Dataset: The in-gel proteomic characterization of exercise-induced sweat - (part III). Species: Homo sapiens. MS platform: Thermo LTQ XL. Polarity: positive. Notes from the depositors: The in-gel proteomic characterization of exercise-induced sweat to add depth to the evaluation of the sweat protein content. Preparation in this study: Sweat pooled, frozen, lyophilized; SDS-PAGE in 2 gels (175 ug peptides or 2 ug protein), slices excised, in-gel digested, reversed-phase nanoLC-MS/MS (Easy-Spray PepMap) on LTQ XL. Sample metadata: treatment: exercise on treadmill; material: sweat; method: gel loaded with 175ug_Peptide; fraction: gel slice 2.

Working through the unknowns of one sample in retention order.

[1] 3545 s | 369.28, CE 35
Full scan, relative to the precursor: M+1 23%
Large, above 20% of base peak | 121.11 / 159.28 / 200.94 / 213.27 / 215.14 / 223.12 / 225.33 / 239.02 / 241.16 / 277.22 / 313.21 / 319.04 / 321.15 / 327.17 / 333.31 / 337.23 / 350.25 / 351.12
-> Best ion formula, uncertain: C25H37O2+. This spectrum alone may not be enough to confirm it.

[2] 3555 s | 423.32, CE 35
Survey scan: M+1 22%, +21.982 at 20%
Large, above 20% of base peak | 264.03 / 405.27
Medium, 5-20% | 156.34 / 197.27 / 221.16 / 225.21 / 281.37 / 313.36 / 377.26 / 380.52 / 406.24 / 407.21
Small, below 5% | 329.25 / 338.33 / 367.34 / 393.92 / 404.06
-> Best ion formula, uncertain: C24H43N2O4+. This spectrum alone may not be enough to confirm it.

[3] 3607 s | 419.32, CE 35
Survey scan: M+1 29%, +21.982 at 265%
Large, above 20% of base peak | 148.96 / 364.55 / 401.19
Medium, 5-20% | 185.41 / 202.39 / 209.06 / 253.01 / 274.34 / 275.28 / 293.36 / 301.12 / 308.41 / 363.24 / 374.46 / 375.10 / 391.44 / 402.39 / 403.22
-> Best ion formula, uncertain: C26H43O4+. This spectrum alone may not be enough to confirm it.

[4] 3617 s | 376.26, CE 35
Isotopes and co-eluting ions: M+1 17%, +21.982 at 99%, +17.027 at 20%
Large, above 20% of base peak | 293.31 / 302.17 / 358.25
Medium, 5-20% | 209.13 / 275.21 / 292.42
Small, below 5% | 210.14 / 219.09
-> Best ion formula, uncertain: C21H34N3O3+. This spectrum alone may not be enough to confirm it.
Structure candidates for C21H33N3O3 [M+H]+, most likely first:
- 33% CC(C)(C)C(=O)Nc1cc(NC(=O)C(C)(C)C)cc(NC(=O)C(C)(C)C)c1
- 3% N-[3,5-bis(2-methylbutanoylamino)phenyl]-2-methylbutanamide, CCC(C)C(=O)Nc1cc(NC(=O)C(C)CC)cc(NC(=O)C(C)CC)c1
- 64% something else

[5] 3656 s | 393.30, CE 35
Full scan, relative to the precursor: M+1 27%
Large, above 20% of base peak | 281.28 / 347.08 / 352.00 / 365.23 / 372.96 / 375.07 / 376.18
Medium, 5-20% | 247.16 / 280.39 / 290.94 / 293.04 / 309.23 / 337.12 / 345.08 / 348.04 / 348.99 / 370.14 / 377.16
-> Best ion formula, uncertain: C22H42NaO4+. This spectrum alone may not be enough to confirm it.

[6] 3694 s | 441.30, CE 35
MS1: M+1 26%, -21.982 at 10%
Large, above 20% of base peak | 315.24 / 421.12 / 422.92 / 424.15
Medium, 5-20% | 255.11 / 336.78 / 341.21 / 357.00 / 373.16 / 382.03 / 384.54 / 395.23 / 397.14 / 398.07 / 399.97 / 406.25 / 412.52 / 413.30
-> Best ion formula, uncertain: C26H42NaO4+. This spectrum alone may not be enough to confirm it.

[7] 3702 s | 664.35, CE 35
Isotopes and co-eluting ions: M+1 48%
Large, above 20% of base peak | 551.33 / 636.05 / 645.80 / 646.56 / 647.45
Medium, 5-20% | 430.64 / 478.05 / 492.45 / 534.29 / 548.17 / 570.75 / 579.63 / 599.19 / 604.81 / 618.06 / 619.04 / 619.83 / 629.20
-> Best ion formula, uncertain: C38H50NO9+. This spectrum alone may not be enough to confirm it.
